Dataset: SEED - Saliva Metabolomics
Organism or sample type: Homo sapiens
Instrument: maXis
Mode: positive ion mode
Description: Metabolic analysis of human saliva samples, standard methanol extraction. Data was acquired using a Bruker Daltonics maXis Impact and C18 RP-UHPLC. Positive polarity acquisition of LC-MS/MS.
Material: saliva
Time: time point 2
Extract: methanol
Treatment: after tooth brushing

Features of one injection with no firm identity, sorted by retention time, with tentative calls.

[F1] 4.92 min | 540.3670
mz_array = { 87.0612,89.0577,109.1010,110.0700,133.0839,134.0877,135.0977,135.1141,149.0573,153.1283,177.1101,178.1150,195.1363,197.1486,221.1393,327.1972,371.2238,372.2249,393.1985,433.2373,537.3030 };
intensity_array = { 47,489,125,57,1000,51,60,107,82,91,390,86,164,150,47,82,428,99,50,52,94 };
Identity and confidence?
Best ion formula, uncertain: C33H50NO5+. This spectrum alone may not be enough to confirm it. Some main peaks are unassigned, so the spectrum may be mixed.

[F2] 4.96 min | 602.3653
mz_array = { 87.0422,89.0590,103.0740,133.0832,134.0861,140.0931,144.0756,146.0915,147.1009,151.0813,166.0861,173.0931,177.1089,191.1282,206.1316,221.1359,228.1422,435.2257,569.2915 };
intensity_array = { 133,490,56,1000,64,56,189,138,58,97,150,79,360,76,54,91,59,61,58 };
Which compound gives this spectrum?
Low-mass fragments fit 140.0931 C5H10N5+, 89.0590 C4H9O2+. Possible markers: 89.0590 (polyethylene glycol unit). Formula: undetermined. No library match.

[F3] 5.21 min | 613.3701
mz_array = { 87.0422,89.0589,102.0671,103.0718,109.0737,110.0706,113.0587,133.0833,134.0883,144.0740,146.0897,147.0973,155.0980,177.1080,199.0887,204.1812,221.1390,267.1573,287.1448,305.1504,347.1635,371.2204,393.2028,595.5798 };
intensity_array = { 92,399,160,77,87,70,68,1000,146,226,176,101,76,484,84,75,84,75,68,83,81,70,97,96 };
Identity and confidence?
Low-mass fragments fit 110.0706 C5H8N3+, 89.0589 C4H9O2+. Possible markers: 89.0589 (polyethylene glycol unit). Formula: undetermined. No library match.

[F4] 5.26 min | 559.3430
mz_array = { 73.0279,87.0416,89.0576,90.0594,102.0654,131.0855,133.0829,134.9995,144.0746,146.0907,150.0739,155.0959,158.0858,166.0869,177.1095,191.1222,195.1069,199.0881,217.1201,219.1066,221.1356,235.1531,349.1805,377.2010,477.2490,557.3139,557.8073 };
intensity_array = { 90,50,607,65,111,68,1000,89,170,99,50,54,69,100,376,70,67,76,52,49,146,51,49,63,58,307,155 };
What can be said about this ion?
Low-mass fragments fit 166.0869 C9H12NO2+, 131.0855 C10H11+, 102.0654 C3H8N3O+, 73.0279 C3H5O2+. Formula: undetermined. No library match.

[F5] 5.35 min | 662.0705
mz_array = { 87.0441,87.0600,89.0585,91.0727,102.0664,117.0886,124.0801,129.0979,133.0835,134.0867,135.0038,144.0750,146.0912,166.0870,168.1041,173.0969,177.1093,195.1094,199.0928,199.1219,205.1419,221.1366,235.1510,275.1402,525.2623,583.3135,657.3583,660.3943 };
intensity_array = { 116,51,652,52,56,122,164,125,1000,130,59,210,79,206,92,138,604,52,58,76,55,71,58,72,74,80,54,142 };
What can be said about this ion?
Low-mass fragments fit 166.0870 C9H12NO2+, 87.0441 C4H7O2+. Formula: undetermined. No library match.

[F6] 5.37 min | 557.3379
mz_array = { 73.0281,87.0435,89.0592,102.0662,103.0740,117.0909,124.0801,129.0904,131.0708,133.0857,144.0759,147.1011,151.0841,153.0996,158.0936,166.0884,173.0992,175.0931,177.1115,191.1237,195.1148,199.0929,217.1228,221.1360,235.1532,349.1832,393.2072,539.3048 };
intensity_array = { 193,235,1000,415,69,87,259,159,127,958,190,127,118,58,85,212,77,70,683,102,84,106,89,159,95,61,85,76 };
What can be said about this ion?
Low-mass fragments fit 131.0708 C6H11O3+, 102.0662 C3H8N3O+, 89.0592 C4H9O2+, 87.0435 C4H7O2+, 73.0281 C3H5O2+. Possible markers: 89.0592 (polyethylene glycol unit). Formula: undetermined. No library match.

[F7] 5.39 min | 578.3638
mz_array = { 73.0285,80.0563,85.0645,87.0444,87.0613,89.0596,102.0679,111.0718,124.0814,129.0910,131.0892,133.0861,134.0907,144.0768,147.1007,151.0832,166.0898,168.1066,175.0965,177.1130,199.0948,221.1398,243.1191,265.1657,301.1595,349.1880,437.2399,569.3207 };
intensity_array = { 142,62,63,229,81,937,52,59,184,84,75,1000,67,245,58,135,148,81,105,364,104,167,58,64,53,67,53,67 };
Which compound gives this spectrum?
Low-mass fragments fit 144.0768 C5H10N3O2+, 129.0910 C7H13O2+, 89.0596 C4H9O2+, 87.0444 C4H7O2+, 73.0285 C3H5O2+. Possible markers: 89.0596 (polyethylene glycol unit). Formula: undetermined. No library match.

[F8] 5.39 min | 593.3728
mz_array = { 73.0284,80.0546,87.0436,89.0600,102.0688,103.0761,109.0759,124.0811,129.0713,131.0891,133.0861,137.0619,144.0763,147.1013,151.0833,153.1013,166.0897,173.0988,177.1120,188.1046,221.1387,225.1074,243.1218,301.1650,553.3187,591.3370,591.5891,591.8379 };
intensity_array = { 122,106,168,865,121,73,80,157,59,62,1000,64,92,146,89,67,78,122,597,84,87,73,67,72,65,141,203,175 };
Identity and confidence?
Low-mass fragments fit 144.0763 C5H10N3O2+, 109.0759 C6H9N2+, 103.0761 C5H11O2+, 89.0600 C4H9O2+, 87.0436 C4H7O2+, 73.0284 C3H5O2+. Possible markers: 89.0600 (polyethylene glycol unit). Formula: undetermined. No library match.

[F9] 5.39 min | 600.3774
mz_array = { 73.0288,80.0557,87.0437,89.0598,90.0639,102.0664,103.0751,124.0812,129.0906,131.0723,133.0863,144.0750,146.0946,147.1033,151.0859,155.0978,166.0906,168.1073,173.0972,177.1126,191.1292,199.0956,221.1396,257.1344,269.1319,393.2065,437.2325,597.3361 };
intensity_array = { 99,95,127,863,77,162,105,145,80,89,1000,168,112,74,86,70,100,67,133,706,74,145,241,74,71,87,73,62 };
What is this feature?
Low-mass fragments fit 89.0598 C4H9O2+, 87.0437 C4H7O2+, 73.0288 C3H5O2+. Possible markers: 89.0598 (polyethylene glycol unit). Formula: undetermined. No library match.

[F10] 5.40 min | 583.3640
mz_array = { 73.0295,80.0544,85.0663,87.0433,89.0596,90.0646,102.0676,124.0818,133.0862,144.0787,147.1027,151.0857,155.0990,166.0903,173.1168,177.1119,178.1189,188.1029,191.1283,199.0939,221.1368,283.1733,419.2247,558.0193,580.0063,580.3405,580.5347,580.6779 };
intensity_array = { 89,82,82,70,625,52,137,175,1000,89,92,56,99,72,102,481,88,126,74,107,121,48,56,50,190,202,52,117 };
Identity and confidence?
Low-mass fragments fit 89.0596 C4H9O2+, 87.0433 C4H7O2+. Possible markers: 89.0596 (polyethylene glycol unit). Formula: undetermined. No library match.

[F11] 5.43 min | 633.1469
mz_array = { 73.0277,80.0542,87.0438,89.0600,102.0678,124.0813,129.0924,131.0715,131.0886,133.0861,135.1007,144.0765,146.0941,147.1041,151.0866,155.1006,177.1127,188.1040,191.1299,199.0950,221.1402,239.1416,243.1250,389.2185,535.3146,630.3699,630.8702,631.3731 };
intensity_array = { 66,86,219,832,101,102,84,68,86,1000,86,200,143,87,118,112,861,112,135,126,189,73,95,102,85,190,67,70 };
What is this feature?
Low-mass fragments fit 151.0866 C8H11N2O+, 144.0765 C5H10N3O2+, 89.0600 C4H9O2+, 87.0438 C4H7O2+, 73.0277 C3H5O2+. Possible markers: 89.0600 (polyethylene glycol unit). Formula: undetermined. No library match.

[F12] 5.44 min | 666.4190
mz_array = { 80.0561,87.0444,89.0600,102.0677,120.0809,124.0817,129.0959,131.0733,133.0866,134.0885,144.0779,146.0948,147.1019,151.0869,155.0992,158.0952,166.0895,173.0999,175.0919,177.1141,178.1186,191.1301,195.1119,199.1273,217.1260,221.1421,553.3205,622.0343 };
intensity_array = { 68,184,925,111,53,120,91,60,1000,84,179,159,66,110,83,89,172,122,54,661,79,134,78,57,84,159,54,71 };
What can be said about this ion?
Low-mass fragments fit 151.0869 C8H11N2O+, 147.1019 C7H15O3+, 120.0809 C8H10N+, 89.0600 C4H9O2+, 87.0444 C4H7O2+. Possible markers: 89.0600 (polyethylene glycol unit). Formula: undetermined. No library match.

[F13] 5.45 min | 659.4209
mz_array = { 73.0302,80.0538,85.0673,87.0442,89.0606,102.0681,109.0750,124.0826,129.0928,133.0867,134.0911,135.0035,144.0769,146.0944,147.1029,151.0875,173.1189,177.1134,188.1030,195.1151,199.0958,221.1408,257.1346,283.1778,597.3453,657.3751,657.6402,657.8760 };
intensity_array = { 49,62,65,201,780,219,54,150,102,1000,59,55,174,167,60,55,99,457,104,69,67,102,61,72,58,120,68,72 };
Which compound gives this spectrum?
Low-mass fragments fit 87.0442 C4H7O2+. Formula: undetermined. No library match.

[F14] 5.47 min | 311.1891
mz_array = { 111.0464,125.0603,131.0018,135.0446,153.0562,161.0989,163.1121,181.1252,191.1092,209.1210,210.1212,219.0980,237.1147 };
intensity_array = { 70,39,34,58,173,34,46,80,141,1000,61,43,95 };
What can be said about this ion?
Ranked ion formulas (unconfirmed): C16H28N2O2P+ (48% of fragment height). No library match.

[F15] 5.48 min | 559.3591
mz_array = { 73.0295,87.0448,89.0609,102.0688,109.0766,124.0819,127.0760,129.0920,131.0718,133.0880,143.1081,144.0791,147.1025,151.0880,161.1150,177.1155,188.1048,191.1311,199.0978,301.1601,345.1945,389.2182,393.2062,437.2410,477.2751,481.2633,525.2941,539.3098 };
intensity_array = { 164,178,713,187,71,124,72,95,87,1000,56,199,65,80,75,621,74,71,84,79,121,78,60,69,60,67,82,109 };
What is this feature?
Low-mass fragments fit 127.0760 C7H11O2+, 109.0766 C6H9N2+, 87.0448 C4H7O2+. Formula: undetermined. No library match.
